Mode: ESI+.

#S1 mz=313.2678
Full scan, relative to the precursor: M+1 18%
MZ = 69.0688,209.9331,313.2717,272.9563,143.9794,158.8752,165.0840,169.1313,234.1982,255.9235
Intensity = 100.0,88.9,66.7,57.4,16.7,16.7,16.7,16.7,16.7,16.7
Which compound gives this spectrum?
Ion formula probably C19H37O3+. This scan alone may not settle the call. Much of the strong signal is not assigned to this ion. Retention 1573 s. Collision energy 20.

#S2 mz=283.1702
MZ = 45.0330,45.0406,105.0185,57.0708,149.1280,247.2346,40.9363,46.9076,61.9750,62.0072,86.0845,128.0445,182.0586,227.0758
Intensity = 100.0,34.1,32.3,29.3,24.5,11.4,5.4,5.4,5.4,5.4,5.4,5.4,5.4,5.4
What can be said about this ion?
Ion C12H27O7+, likely [M+H]+ of C12H26O7; structure open. This scan alone may not settle the call. The spectrum may be mixed. Retention 1573 s. Collision energy 20.
Candidates for C12H26O7 [M+H]+, with the chance of each: Hexaethylene glycol, OCCOCCOCCOCCOCCOCCO: 0.18; OCCOCC(CCO)(COCCO)COCCO: 0.08; not listed: 0.74
Peak formulas, by exact mass: 105.0185 = C3H5O4+; 57.0708 = C4H9+; 45.0330 = C2H5O+

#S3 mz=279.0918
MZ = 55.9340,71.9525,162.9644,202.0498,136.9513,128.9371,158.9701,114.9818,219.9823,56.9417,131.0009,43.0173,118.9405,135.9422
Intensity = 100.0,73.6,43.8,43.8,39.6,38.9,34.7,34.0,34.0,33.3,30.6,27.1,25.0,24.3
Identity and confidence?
Ion formula probably C18H16OP+. This scan alone may not settle the call. Much of the strong signal is not assigned to this ion. Retention 1574 s. Collision energy 20.

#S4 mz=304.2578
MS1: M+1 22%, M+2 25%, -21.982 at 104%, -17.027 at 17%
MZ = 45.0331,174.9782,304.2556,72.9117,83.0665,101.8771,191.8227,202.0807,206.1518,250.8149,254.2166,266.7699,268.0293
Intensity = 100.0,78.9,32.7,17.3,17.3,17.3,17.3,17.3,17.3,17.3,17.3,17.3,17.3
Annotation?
Ion formula probably C18H35NNaO+. Another ion of the same compound would help confirm this. Much of the strong signal is not assigned to this ion. Retention 1574 s. Collision energy 20.

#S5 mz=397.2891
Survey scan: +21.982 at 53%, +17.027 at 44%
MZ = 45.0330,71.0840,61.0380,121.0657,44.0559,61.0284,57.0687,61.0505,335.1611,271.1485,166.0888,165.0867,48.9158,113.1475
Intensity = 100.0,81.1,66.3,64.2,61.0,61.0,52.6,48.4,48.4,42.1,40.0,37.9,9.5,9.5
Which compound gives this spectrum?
Fragments with one fitting formula: 71.0840 C5H11+, 61.0284 C2H5O2+, 57.0687 C4H9+, 45.0330 C2H5O+. Retention 1574 s. Collision energy 20.

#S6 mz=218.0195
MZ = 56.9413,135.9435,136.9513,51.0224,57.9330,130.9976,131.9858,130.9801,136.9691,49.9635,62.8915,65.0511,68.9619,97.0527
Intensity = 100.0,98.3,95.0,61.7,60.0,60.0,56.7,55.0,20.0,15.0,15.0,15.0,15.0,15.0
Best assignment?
Reads as inorganic or metal-containing ion. Retention 1574 s. Collision energy 20.

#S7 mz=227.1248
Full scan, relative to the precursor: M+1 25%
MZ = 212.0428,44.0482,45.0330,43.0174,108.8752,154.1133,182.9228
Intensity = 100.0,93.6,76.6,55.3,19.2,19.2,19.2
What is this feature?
Fragments with one fitting formula: 45.0330 C2H5O+, 44.0482 C2H6N+, 43.0174 C2H3O+. Retention 1575 s. Collision energy 20.

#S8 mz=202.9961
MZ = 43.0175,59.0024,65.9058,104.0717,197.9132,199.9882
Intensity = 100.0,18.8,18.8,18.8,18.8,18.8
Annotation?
Reads as inorganic or metal-containing ion. This scan alone may not settle the call. Retention 1575 s. Collision energy 20.

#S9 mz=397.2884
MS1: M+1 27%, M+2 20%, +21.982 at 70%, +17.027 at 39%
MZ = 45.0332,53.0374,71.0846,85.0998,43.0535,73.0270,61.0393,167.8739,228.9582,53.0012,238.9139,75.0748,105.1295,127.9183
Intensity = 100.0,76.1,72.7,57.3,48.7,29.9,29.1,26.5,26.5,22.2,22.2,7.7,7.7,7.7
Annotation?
Fragments with one fitting formula: 85.0998 C6H13+, 73.0270 C3H5O2+, 71.0846 C5H11+, 45.0332 C2H5O+, 43.0535 C3H7+. Tentative formulas, best first: C23H41O5+ (60% of fragment height). Retention 1575 s. Collision energy 20.

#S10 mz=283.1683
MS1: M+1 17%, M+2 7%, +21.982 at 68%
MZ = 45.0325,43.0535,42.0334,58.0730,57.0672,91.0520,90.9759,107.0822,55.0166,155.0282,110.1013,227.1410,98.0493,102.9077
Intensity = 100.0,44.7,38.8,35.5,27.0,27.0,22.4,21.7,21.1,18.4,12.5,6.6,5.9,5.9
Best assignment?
Fragments with one fitting formula: 55.0166 C3H3O+, 45.0325 C2H5O+, 43.0535 C3H7+, 42.0334 C2H4N+. Retention 1575 s. Collision energy 20.

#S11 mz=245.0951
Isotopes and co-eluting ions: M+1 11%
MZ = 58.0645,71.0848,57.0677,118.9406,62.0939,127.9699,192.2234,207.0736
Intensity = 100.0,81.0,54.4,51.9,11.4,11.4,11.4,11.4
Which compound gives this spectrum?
Fragments with one fitting formula: 71.0848 C5H11+, 58.0645 C3H8N+, 57.0677 C4H9+. Retention 1575 s. Collision energy 20.

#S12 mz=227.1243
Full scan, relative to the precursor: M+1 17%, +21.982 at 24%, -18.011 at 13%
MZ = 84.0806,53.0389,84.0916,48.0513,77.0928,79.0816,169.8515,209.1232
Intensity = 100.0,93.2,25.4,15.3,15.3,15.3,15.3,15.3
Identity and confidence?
Fragments with one fitting formula: 84.0806 C5H10N+. Retention 1575 s. Collision energy 20.

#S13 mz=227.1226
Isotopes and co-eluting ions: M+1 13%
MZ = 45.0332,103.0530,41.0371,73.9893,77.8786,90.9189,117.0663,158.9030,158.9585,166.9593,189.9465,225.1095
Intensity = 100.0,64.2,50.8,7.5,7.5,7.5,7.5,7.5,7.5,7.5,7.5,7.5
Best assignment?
Fragments with one fitting formula: 45.0332 C2H5O+, 41.0371 C3H5+. Retention 1575 s. Collision energy 20.

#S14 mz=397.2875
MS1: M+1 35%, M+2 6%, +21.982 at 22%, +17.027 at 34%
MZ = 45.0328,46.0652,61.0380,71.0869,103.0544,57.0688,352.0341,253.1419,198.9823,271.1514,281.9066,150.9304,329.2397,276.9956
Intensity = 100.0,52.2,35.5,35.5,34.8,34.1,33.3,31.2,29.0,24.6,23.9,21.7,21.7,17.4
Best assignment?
Fragments with one fitting formula: 71.0869 C5H11+, 57.0688 C4H9+, 46.0652 C2H8N+, 45.0328 C2H5O+. Retention 1575 s. Collision energy 20.

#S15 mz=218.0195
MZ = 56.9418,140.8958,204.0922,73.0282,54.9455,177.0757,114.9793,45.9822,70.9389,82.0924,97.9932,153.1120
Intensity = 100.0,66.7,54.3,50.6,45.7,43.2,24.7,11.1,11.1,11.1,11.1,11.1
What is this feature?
Reads as inorganic or metal-containing ion. This scan alone may not settle the call. Retention 1576 s. Collision energy 20.

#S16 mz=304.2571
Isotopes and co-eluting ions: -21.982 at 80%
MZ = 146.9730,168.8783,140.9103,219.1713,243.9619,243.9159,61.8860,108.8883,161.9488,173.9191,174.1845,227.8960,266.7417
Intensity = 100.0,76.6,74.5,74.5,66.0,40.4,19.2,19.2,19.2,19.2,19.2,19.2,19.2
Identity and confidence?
Ion formula probably C18H35NNaO+. Another ion of the same compound would help confirm this. Much of the strong signal is not assigned to this ion. Retention 1576 s. Collision energy 20.

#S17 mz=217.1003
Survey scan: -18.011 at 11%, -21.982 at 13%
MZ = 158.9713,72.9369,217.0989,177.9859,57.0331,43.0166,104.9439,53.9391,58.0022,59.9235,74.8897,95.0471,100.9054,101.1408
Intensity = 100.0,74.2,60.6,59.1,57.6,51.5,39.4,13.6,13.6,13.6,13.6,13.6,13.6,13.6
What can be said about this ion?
Reads as inorganic or metal-containing ion. This scan alone may not settle the call. Retention 1576 s. Collision energy 20.

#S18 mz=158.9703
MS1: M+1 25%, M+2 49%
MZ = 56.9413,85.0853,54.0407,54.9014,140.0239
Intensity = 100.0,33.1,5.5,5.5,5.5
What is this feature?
Reads as inorganic or metal-containing ion. This scan alone may not settle the call. Retention 1576 s. Collision energy 20.

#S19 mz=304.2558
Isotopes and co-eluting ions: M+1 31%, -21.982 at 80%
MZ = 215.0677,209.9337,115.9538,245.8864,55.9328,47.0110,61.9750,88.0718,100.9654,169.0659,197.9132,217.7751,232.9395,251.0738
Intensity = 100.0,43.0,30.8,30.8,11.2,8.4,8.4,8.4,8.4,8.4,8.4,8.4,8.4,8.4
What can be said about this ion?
Ion formula probably C18H35NNaO+. Another ion of the same compound would help confirm this. Much of the strong signal is not assigned to this ion. Retention 1576 s. Collision energy 20.

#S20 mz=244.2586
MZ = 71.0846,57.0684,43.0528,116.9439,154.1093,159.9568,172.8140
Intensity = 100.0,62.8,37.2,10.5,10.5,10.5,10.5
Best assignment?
Fragments with one fitting formula: 43.0528 C3H7+. The spectrum may be mixed. Retention 1576 s. Collision energy 20.

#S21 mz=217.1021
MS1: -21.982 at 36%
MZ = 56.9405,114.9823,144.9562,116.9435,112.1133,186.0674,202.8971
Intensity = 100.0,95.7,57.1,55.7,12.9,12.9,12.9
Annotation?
Reads as inorganic or metal-containing ion. This scan alone may not settle the call. Retention 1577 s. Collision energy 20.

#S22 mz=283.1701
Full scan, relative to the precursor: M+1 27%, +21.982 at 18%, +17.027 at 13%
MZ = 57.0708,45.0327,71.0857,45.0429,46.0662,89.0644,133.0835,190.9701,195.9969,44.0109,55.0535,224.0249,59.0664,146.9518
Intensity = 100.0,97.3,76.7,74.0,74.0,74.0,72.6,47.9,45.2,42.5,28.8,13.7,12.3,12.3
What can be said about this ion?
Ion formula probably C12H27O7+. This scan alone may not settle the call. Much of the strong signal is not assigned to this ion. Retention 1577 s. Collision energy 20.

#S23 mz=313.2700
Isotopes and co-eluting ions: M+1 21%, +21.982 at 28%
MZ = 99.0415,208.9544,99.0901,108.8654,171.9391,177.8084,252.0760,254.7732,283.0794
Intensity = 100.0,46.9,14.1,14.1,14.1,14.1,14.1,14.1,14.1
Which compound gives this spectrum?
The ion is C19H37O3+. This scan alone may not settle the call. Much of the strong signal is not assigned to this ion. Retention 1577 s. Collision energy 20.

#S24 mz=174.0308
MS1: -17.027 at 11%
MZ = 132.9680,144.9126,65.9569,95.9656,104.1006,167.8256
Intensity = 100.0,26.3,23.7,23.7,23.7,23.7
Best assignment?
Reads as inorganic or metal-containing ion. Retention 1577 s. Collision energy 20.

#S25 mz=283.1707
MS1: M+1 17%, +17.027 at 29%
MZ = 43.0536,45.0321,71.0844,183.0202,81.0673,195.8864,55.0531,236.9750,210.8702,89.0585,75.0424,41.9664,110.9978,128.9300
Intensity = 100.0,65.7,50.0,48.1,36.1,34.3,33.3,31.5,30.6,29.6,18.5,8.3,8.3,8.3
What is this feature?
Ion C12H27O7+, likely [M+H]+ of C12H26O7; structure open. This scan alone may not settle the call. Retention 1578 s. Collision energy 20.
Candidates for C12H26O7 [M+H]+, with the chance of each: Hexaethylene glycol, OCCOCCOCCOCCOCCOCCO: 0.18; OCCOCC(CCO)(COCCO)COCCO: 0.08; not listed: 0.74
Peak formulas, by exact mass: 89.0585 = C4H9O2+; 75.0424 = C3H7O2+; 71.0844 = C5H11+; 55.0531 = C4H7+; 45.0321 = C2H5O+; 43.0536 = C3H7+

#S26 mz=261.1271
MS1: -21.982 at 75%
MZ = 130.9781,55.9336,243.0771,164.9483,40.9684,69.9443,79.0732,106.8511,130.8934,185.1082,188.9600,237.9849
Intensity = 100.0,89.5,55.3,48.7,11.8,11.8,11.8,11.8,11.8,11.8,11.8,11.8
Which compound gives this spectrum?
The ion is C10H22NaO6+. Another ion of the same compound would help confirm this. Much of the strong signal is not assigned to this ion. Retention 1578 s. Collision energy 20.

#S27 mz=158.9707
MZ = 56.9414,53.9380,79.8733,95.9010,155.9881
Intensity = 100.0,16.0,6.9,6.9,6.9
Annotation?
Reads as inorganic or metal-containing ion. Retention 1578 s. Collision energy 20.

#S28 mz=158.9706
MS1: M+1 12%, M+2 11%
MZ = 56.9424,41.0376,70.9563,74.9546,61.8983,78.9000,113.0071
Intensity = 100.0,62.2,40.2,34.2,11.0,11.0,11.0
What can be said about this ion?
Reads as inorganic or metal-containing ion. Retention 1579 s. Collision energy 20.

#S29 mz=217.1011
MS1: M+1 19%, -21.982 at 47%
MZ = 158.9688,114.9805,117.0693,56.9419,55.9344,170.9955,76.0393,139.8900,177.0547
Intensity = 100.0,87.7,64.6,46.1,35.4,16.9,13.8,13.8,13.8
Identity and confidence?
Reads as inorganic or metal-containing ion. This scan alone may not settle the call. Retention 1579 s. Collision energy 20.

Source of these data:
Organism: Homo sapiens
Instrument: Bruker TIMS tof MS
Material: urine
Extract: untreated raw urine
Run details: factor: Metabolite peak Area; sample source: Urine
Data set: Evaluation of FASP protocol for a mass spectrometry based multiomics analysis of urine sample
